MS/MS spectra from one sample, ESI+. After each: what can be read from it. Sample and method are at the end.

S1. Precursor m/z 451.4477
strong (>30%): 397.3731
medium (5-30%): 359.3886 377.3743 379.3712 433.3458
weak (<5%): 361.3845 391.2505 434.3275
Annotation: Tentative composition C30H59O2+. A better scan would help confirm this. Some main peaks are unassigned, so the spectrum may be mixed. tR 4025 s.

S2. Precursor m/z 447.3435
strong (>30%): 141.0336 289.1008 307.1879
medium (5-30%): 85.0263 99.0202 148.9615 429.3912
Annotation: Tentative composition C28H47O4+. Some main peaks are unassigned, so the spectrum may be mixed. tR 4036 s.

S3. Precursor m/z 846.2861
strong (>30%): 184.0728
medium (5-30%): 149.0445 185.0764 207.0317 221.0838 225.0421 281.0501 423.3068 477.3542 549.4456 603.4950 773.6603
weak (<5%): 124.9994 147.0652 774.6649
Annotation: Reads as siloxane background ion. A better scan would help confirm this. tR 3996 s.

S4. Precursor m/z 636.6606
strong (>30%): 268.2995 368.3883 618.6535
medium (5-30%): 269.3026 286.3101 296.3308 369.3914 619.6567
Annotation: [M+H]+ of C42H85NO2; a weak lead is N-[(2S,3R)-3-hydroxyoctadecan-2-yl]tetracosanamide, CCCCCCCCCCCCCCCCCCCCCCCC(=O)NC(C)C(O)CCCCCCCCCCCCCCC or something close to it. tR 4021 s.
Candidates for C42H85NO2 [M+H]+, with the chance of each: N-[(2S,3R)-3-hydroxyoctadecan-2-yl]tetracosanamide, CCCCCCCCCCCCCCCCCCCCCCCC(=O)NC(C)C(O)CCCCCCCCCCCCCCC: 51% | N-(1-hydroxyoctadecan-2-yl)tetracosanamide, CCCCCCCCCCCCCCCCCCCCCCCC(=O)NC(CO)CCCCCCCCCCCCCCCC: 5% | something else: 44%
Peak assignments: 268.2995: C18H38N+ | 286.3101: C18H40NO+ | 296.3308: C20H42N+ | 368.3883: C24H50NO+ | 618.6535: C42H84NO+ (H2O lost)

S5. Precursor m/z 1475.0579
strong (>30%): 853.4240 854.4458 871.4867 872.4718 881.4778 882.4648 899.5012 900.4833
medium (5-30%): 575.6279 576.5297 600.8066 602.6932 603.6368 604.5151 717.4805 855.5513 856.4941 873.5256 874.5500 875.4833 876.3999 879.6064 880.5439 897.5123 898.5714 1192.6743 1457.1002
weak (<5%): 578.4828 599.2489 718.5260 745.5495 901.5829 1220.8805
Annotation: Tentative composition C81H154NO17P2+. Some main peaks are unassigned, so the spectrum may be mixed. tR 4017 s.

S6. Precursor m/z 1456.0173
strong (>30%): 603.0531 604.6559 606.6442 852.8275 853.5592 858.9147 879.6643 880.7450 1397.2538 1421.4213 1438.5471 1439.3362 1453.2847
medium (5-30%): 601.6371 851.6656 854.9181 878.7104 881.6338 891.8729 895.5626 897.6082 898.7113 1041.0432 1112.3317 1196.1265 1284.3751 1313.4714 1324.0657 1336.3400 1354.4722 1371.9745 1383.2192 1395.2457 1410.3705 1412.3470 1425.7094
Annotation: Tentative composition C81H149O17P2+. This ion alone may not settle the call. Some main peaks are unassigned, so the spectrum may be mixed. tR 4023 s.

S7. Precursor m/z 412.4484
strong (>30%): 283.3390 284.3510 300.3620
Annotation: Tentative composition C27H58NO+. A better scan would help confirm this. tR 4013 s.

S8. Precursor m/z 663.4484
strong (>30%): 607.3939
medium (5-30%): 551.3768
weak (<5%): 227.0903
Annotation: The ion is C42H64O4P+. A better scan would help confirm this. tR 3998 s.

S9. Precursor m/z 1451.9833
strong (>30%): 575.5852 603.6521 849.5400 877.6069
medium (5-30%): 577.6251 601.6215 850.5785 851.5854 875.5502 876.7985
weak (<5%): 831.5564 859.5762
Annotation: Tentative composition C79H146NaO17P2+. A better scan would help confirm this. Some main peaks are unassigned, so the spectrum may be mixed. tR 4005 s.

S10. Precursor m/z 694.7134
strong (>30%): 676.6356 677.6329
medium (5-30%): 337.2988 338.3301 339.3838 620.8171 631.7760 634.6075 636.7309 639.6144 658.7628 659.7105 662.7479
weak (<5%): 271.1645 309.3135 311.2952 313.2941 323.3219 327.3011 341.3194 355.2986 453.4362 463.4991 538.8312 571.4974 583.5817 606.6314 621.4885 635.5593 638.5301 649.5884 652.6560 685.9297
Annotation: Reads as inorganic or metal-containing ion. tR 4030 s.

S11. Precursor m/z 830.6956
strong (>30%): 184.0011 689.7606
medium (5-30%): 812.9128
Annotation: Tentative composition C48H97NO7P+. A better scan would help confirm this. tR 4024 s.

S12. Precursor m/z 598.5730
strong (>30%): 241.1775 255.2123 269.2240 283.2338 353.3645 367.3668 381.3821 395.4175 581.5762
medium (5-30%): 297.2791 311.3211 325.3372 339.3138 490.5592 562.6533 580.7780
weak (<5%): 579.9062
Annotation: The ion is C37H76NO4+. A better scan would help confirm this. tR 4031 s.

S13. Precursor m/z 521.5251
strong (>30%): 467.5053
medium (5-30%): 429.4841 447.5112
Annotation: Reads as inorganic or metal-containing ion. A better scan would help confirm this. tR 4007 s.

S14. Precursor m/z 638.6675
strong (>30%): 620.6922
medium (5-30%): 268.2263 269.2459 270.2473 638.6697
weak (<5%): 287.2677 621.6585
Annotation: Tentative composition C42H86NO2+. The selected precursor is its M+2 isotope peak. tR 4033 s.

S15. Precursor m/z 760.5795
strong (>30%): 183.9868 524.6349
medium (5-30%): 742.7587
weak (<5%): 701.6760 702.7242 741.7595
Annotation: The ion is C42H83NO8P+. tR 4012 s.

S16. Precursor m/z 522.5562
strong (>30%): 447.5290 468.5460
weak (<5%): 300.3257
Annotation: Reads as inorganic or metal-containing ion. A better scan would help confirm this. tR 4003 s.

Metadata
Organism: Homo sapiens
Acquired on: LTQ Orbitrap Velos
Material: Calu-3 2B4 cells
Method: lipidomics, positive mode
Treatment: icMERS-CoV infection
Time: 18 hours
Title: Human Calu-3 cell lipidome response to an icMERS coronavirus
